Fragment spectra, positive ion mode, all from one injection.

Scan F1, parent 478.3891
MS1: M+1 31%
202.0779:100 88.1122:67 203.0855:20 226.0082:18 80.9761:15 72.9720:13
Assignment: Tentative composition C29H52NO4+. Retention time: 0.8 min. Energy setting: 21.

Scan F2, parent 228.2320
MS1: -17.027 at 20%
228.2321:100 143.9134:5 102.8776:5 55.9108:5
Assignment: Tentative composition C14H30NO+. This scan alone may not settle the call. Retention time: 0.8 min. Energy setting: 21.

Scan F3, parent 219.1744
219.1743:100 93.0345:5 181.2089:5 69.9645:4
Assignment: Tentative composition C15H23O+. This scan alone may not settle the call. Retention time: 0.8 min. Energy setting: 21.

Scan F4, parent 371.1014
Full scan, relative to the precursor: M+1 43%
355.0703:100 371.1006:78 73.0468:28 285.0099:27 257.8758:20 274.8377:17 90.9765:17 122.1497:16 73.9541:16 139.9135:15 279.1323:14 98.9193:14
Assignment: Likely siloxane background ion. This scan alone may not settle the call. (p = 0.93). Retention time: 0.8 min. Energy setting: 21.

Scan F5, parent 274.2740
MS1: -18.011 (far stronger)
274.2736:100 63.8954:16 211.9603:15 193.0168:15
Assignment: Tentative composition C16H36NO2+. Retention time: 0.8 min. Energy setting: 21.

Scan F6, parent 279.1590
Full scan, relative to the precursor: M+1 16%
149.0234:100[C8H5O3+] 167.0343:36[C8H7O4+] 279.1590:22[precursor] 80.9480:12 223.8255:12 96.0169:11 235.9064:10 269.1340:10
Assignment: The ion is C16H23O4+. This scan alone may not settle the call. (p = 0.97). Retention time: 0.8 min. Energy setting: 21.
Candidates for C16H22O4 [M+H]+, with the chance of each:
- O=C1CCC2(CC1)OOC1(O2)C2CC3CC(C2)CC1C3 0.07
- Diisobutyl phthalate, CC(C)COC(=O)c1ccccc1C(=O)OCC(C)C 0.05
- other 0.88

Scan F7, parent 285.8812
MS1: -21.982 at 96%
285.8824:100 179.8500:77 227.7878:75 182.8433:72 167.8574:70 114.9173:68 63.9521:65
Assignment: Likely inorganic or metal-containing ion. (p = 0.65). Retention time: 0.8 min. Energy setting: 21.

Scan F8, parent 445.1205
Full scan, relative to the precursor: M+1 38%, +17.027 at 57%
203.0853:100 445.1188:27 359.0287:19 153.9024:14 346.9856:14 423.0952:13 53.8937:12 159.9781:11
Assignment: Likely siloxane background ion. This scan alone may not settle the call. (p = 0.93). Retention time: 0.8 min. Energy setting: 21.

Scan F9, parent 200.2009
200.2010:100[precursor] 140.1434:31[C9H18N+ (C3H8O lost)] 74.0964:5[C4H12N+] 158.9740:3 77.8920:3 49.0060:3 58.9529:3 78.8801:3
Assignment: The ion is C12H26NO+. This scan alone may not settle the call. (p = 0.98). Retention time: 0.8 min. Energy setting: 21.

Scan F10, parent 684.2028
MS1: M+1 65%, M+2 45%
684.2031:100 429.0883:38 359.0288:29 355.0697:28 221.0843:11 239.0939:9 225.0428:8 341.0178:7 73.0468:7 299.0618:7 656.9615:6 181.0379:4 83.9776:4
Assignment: Likely siloxane background ion. (p = 0.95). Retention time: 0.8 min. Energy setting: 21.

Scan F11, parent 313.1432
203.0853:100[C16H11+] 50.9945:15 165.0049:14 60.8970:11
Assignment: Tentative composition C19H21O4+. (p = 0.79). Retention time: 0.8 min. Energy setting: 21.

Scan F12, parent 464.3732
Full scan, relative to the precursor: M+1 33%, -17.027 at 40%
74.0964:100[C4H12N+] 411.2671:24 53.9701:21 348.2871:18 293.9204:18
Assignment: Tentative composition C28H50NO4+. This scan alone may not settle the call. (p = 0.87). Retention time: 0.8 min. Energy setting: 21.

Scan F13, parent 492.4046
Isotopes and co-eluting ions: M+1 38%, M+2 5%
102.1276:100[C6H16N+] 492.4046:15[precursor] 54.0291:10 203.0705:9[C12H11O3+]
Assignment: Tentative composition C30H54NO4+. This scan alone may not settle the call. (p = 0.83). Retention time: 0.8 min. Energy setting: 21.

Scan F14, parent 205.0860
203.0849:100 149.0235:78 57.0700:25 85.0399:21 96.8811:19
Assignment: Tentative composition C12H13O3+. Retention time: 0.8 min. Energy setting: 21.

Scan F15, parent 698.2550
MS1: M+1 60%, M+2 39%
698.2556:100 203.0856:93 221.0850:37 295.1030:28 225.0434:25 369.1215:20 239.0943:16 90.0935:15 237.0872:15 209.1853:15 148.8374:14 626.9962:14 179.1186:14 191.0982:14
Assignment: Likely siloxane background ion. This scan alone may not settle the call. (p = 0.93). Retention time: 0.8 min. Energy setting: 21.

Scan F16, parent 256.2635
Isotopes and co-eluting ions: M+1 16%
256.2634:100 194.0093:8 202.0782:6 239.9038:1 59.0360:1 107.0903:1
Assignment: Tentative composition C16H34NO+. Retention time: 0.8 min. Energy setting: 21.

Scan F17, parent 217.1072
217.1073:100[precursor] 173.0808:19[C8H13O4+ (C2H4O lost)] 155.0705:17[C8H11O3+ (C2H6O2 lost)] 111.0440:8[C6H7O2+] 174.8298:6
Assignment: Tentative composition C10H17O5+. The call may need more than this one scan. (p = 0.76). Retention time: 0.8 min. Energy setting: 21.
Candidates, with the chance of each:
- bis(2-hydroxyethyl) hexanedioate, O=C(CCCCC(=O)OCCO)OCCO as [M+H-H2O]+ 0.10
- Lactone G (AA-DEG), O=C1CCCCC(=O)OCCOCCO1 as [M+H]+ 0.10
- 6-[2-(2-hydroxyethoxy)ethoxy]-6-oxohexanoic acid, O=C(O)CCCCC(=O)OCCOCCO as [M+H-H2O]+ 0.07
- other 0.73

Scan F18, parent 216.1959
216.1954:100[precursor] 198.1850:87[C12H24NO+ (H2O lost)] 184.1692:74[C11H22NO+ (CH4O lost)] 155.0704:39 173.0808:32 127.9314:31
Assignment: Ion C12H26NO2+, likely [M+H]+ of C12H25NO2; structure open. (p = 0.82). Retention time: 0.8 min. Energy setting: 21.

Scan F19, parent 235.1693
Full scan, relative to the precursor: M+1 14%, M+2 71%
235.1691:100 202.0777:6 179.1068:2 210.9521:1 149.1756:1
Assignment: Tentative composition C15H23O2+. Retention time: 0.8 min. Energy setting: 21.

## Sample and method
Source: Homo sapiens; human cytomegalovirus
MS platform: Thermo Orbitrap Exploris 240
Strain: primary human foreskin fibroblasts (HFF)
Time: 72 hours post infection
Material: cultured primary fibroblast cells
Method: positive mode, reversed phase C18
Treatment: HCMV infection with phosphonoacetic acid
Dose: 100 ug/mL
Project: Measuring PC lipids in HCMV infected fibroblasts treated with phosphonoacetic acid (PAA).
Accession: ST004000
